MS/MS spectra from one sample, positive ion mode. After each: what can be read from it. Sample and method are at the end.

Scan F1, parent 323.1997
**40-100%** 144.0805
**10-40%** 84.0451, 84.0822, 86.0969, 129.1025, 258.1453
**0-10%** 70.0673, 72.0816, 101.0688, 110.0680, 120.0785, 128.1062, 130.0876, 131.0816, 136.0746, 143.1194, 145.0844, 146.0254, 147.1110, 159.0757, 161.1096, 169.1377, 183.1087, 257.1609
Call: Fragments with one fitting formula: 144.0805 C10H10N+, 131.0816 C5H11N2O2+, 129.1025 C6H13N2O+, 86.0969 C5H12N+, 84.0451 C4H6NO+, 72.0816 C4H10N+. Formula: undetermined. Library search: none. RT 3.0 min.

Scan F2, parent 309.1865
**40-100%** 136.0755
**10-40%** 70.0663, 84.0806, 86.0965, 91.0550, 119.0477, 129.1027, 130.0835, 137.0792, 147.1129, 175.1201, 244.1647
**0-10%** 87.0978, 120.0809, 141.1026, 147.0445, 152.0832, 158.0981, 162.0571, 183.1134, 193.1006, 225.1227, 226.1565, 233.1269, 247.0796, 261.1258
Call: Fragments with one fitting formula: 129.1027 C6H13N2O+, 91.0550 C7H7+, 86.0965 C5H12N+, 84.0806 C5H10N+. Formula: undetermined. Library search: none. RT 3.3 min.

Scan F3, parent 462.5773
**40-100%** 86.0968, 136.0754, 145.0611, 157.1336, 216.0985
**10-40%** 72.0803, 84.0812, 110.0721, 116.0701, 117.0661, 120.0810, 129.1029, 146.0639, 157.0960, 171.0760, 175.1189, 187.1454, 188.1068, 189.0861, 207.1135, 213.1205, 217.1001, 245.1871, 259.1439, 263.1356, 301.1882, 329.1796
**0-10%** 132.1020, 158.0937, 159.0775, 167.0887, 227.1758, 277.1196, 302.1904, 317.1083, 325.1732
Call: Fragments with one fitting formula: 171.0760 C7H11N2O3+, 157.1336 C8H17N2O+, 145.0611 C5H9N2O3+, 132.1020 C6H14NO2+, 129.1029 C6H13N2O+, 120.0810 C8H10N+, 117.0661 C4H9N2O2+, 116.0701 C5H10NO2+, 86.0968 C5H12N+, 84.0812 C5H10N+, 72.0803 C4H10N+. Formula: undetermined. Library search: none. RT 3.7 min.

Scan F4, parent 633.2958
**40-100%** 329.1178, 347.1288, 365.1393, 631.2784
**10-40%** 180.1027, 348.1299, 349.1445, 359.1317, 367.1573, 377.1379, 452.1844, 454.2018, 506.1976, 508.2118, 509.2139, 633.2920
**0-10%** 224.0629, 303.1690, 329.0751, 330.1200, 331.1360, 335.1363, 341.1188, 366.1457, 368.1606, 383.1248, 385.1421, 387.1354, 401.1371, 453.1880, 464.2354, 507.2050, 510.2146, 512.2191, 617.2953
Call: Candidate ion formulas, none certain: C39H41N2O6+ (95% of fragment height). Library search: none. RT 5.8 min.

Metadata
Species: Acinonyx jubatus
Instrument: maXis
Health: healthy
Treatment: diet change to new meat diet
Time: DAY 4
Material: feces
Method: C18 positive ESI maXis
Data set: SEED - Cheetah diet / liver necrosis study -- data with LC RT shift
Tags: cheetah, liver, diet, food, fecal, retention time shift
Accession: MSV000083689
